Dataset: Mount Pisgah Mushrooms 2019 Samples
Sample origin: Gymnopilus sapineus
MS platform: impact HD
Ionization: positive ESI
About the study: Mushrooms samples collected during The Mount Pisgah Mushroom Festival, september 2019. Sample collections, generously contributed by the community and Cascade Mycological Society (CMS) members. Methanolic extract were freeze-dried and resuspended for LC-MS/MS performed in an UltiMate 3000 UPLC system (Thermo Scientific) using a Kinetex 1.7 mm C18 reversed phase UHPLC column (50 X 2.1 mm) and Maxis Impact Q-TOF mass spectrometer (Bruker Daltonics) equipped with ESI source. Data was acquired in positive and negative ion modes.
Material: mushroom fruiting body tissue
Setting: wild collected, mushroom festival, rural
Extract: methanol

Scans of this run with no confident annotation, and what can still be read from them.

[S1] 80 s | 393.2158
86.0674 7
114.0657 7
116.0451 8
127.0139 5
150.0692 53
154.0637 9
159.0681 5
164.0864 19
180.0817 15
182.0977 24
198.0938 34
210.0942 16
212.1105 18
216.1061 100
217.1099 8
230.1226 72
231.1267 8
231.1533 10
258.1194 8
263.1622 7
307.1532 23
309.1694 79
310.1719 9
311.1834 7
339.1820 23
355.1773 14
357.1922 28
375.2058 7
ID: Neutral losses: 3 H2O to 339.1820. Low-mass fragments fit 114.0657 C4H8N3O+. No formula scored well. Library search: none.

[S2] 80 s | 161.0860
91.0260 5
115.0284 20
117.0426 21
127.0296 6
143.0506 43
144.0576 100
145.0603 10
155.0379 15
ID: Reads as calcium adduct ion (CaC6H17O2+).

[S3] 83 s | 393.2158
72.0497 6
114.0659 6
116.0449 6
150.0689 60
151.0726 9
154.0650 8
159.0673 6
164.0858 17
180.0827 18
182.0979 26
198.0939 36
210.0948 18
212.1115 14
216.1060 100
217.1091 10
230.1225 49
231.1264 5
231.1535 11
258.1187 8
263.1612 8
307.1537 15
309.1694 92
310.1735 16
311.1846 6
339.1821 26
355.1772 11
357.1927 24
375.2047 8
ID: Neutral losses: 2 H2O to 357.1927, 3 H2O to 339.1821. Low-mass fragments fit 114.0659 C4H8N3O+. No formula scored well. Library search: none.

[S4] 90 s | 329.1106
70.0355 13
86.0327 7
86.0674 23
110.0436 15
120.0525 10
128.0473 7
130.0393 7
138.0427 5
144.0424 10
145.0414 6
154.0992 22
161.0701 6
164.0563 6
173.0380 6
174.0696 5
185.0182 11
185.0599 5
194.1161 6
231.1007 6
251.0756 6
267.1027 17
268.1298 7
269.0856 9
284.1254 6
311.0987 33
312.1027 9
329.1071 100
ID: Neutral losses: H2O to 311.0987. Low-mass fragments fit 130.0393 C7H4N3+. No formula scored well. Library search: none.

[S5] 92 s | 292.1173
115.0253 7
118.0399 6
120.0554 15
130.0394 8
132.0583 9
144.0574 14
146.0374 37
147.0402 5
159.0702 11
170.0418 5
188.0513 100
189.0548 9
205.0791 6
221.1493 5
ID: Low-mass fragments fit 130.0394 C7H4N3+, 120.0554 C6H6N3+, 118.0399 C6H4N3+. No formula scored well. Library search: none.

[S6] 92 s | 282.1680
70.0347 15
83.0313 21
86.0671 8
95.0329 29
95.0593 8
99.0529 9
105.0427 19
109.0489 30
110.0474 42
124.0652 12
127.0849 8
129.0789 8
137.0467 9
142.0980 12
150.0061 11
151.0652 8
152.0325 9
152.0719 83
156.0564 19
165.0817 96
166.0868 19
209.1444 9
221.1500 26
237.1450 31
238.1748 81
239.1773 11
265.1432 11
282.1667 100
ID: Neutral losses: CH3NO to 237.1450. Low-mass fragments fit 109.0489 C3H9O4+. No formula scored well. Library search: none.

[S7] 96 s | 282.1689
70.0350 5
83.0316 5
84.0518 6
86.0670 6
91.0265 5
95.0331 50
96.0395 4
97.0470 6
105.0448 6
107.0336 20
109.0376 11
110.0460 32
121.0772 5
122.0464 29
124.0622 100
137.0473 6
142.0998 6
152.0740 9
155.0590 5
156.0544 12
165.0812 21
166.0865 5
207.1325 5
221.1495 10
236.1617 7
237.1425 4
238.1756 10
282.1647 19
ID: Low-mass fragments fit 107.0336 C3H7O4+, 105.0448 C6H5N2+. No formula scored well. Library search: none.

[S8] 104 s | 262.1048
103.0265 13
120.0554 100 C6H6N3+
132.0580 4
146.0370 13
159.0705 4
170.0392 8
188.0519 17
ID: Tentatively N#Cc1cc(C(=O)OCCN=[N+]=[N-])c(CN)c(N)n1 or a related isomer (C10H11N7O2, [M+H]+).

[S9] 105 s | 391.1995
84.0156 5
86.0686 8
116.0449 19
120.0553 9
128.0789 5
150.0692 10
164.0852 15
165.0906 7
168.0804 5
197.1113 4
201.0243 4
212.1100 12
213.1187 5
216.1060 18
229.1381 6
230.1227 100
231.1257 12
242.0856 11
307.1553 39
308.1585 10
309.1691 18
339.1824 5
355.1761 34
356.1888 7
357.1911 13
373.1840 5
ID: Neutral losses: 2 H2O to 355.1761. Low-mass fragments fit 120.0553 C6H6N3+. No formula scored well. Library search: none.

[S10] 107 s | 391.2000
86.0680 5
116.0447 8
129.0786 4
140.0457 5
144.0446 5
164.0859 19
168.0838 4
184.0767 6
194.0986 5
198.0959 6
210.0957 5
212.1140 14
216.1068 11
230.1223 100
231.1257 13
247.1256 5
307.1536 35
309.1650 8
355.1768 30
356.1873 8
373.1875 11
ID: Neutral losses: H2O to 373.1875, 2 H2O to 355.1768. No formula scored well. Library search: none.

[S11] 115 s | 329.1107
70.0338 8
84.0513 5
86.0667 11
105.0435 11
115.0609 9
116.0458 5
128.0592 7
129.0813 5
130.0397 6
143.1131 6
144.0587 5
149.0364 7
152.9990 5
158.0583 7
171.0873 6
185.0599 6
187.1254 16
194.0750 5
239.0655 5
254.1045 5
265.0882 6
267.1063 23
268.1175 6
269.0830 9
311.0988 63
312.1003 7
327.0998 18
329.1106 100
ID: Neutral losses: H2O to 311.0988. Low-mass fragments fit 171.0873 C6H11N4O2+, 130.0397 C7H4N3+. No formula scored well. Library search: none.

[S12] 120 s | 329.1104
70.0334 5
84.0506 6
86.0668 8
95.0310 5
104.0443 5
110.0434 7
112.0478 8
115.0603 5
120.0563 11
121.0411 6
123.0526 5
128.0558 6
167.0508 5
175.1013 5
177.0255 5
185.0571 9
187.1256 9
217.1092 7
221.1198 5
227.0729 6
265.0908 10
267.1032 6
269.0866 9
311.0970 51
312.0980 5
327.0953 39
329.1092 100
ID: Ranked ion formulas (unconfirmed): C12H17N4O7+ 0.26. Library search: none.

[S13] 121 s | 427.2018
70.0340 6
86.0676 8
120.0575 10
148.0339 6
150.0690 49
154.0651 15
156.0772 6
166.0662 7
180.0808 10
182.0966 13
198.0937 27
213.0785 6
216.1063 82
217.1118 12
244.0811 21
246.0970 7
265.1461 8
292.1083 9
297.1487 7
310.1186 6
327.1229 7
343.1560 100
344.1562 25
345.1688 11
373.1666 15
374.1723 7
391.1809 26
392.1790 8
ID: Neutral losses: 2 H2O to 391.1809. Ranked ion formulas (unconfirmed): C19H31N4O5S+ 0.19. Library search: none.

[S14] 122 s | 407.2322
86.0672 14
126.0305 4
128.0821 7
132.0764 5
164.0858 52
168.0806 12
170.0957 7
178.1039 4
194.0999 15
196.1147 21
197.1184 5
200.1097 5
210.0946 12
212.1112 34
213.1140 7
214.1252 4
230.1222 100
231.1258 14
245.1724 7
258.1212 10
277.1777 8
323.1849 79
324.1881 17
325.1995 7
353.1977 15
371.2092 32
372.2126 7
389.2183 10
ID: Neutral losses: 2 H2O to 371.2092. Low-mass fragments fit 170.0957 C12H12N+. Ranked ion formulas (unconfirmed): C17H35N4O5S+ 0.09. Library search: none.

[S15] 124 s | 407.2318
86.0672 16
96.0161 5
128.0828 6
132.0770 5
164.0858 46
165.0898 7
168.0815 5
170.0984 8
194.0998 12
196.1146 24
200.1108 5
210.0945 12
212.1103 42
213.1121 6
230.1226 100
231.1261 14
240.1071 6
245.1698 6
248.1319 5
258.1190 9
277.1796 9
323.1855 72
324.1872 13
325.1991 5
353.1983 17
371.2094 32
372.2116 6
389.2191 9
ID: Neutral losses: 2 H2O to 371.2094, 3 H2O to 353.1983. No formula scored well. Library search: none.

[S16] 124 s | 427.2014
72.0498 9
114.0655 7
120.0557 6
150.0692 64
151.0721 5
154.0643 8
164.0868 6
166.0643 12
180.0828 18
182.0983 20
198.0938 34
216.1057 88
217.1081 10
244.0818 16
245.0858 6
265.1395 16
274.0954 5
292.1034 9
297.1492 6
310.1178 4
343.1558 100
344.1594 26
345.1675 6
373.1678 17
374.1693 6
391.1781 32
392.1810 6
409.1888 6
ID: Neutral losses: 2 H2O to 391.1781, 3 H2O to 373.1678. Low-mass fragments fit 114.0655 C4H8N3O+. No formula scored well. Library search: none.

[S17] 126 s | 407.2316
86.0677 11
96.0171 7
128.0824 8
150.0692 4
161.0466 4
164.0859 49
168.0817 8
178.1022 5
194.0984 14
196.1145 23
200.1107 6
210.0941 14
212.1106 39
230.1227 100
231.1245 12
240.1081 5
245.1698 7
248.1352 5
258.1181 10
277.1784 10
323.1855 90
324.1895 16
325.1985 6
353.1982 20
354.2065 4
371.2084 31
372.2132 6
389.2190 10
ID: Neutral losses: 2 H2O to 371.2084, 3 H2O to 353.1982. No formula scored well. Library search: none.

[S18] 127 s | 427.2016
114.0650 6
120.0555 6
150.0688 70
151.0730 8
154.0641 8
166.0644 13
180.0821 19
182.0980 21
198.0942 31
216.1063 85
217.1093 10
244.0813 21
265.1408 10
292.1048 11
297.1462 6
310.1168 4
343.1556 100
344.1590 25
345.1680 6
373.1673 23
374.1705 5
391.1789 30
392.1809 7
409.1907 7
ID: Neutral losses: 2 H2O to 391.1789. Low-mass fragments fit 120.0555 C6H6N3+. Ranked ion formulas (unconfirmed): C19H31N4O5S+ 0.13. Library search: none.

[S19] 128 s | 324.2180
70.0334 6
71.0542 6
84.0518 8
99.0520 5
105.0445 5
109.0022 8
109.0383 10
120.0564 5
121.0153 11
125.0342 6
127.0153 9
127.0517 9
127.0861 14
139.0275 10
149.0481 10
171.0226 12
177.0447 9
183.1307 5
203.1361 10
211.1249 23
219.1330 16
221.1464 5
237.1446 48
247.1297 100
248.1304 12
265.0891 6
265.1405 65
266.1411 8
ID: Low-mass fragments fit 105.0445 C6H5N2+. No formula scored well. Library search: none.
